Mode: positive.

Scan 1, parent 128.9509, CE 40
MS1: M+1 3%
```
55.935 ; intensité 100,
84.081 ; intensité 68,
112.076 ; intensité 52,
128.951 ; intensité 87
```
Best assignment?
Likely inorganic or metal-containing ion. A better scan would help confirm this. (p = 0.78). RT = 1.1 min

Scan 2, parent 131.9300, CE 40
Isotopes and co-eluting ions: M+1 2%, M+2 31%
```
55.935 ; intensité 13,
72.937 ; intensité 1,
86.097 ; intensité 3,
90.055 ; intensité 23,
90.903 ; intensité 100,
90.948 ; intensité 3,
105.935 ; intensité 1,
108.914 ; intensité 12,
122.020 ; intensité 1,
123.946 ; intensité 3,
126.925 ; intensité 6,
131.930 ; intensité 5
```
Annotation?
Likely inorganic or metal-containing ion. (p = 0.80). RT = 1.1 min

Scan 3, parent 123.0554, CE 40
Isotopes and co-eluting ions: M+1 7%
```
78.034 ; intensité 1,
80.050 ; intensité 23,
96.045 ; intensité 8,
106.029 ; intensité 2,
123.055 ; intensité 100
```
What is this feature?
[M+H]+ of C6H6N2O, probably Nicotinamide, NC(=O)c1cccnc1. Class: Pyridines and derivatives. (p = 0.89). RT = 1.1 min.
Structure candidates for C6H6N2O [M+H]+, most likely first: Nicotinamide, NC(=O)c1cccnc1 (89%) | other (11%)
Peak formulas, by exact mass: 80.050 C5H6N+ (HNCO lost) | 96.045 C5H6NO+ (HCN lost) | 106.029 C6H4NO+ (NH3 lost) | 123.055 C6H7N2O+ precursor

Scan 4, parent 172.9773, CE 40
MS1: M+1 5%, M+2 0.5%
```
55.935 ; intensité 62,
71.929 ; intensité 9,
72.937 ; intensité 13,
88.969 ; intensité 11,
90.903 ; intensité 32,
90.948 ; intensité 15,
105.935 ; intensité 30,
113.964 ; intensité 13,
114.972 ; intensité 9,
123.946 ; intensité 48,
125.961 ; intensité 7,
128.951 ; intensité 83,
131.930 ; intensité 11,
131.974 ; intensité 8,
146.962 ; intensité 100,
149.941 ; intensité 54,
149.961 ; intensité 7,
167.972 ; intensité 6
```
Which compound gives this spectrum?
Likely inorganic or metal-containing ion. (p = 0.80). RT = 1.1 min

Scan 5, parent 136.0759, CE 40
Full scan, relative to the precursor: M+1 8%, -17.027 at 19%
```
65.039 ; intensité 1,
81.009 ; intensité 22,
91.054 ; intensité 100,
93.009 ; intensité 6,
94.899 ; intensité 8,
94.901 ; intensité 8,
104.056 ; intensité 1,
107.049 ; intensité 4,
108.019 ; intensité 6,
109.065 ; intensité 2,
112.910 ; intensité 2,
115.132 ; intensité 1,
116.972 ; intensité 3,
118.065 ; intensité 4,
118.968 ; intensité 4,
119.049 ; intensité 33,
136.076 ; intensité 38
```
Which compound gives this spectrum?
Ion formula C8H10NO+; adduct and structure open. Class: Phenols. A better scan would help confirm this. (p = 0.98). RT = 1.1 min.
Peak formulas, by exact mass: 91.054 C7H7+ (CH3NO lost) | 107.049 C7H7O+ (CH3N lost) | 119.049 C8H7O+ (NH3 lost) | 136.076 C8H10NO+ precursor

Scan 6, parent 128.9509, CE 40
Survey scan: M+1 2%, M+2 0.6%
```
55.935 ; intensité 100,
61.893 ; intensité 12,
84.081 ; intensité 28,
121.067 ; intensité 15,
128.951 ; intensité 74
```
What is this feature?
Likely inorganic or metal-containing ion. A better scan would help confirm this. (p = 0.78). RT = 1.1 min

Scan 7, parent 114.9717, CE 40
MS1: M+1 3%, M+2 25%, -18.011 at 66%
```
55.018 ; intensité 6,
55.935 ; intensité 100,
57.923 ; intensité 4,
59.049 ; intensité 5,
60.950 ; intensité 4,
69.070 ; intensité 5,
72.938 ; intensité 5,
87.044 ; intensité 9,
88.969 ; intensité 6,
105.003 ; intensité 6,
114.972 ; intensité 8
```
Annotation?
Unknown. RT = 1.1 min

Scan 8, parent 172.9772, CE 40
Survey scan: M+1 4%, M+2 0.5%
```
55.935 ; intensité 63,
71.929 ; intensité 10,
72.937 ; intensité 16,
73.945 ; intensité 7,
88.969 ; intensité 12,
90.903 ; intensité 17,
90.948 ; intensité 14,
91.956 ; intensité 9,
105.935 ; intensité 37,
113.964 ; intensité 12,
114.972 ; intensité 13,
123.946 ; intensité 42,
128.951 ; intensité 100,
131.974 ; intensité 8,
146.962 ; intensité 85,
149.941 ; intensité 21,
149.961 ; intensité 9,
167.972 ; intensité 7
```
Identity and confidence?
Likely inorganic or metal-containing ion. (p = 0.80). RT = 1.2 min

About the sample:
Organism: Mus musculus
MS platform: Thermo Q Exactive HF hybrid Orbitrap
Study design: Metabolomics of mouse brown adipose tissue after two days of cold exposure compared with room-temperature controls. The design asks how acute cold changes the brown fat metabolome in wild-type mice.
Method: positive mode, BEH C18
Material: brown adipose tissue
Time: 2 days
Treatment: room temperature control 23 C
Genotype: wild type
Data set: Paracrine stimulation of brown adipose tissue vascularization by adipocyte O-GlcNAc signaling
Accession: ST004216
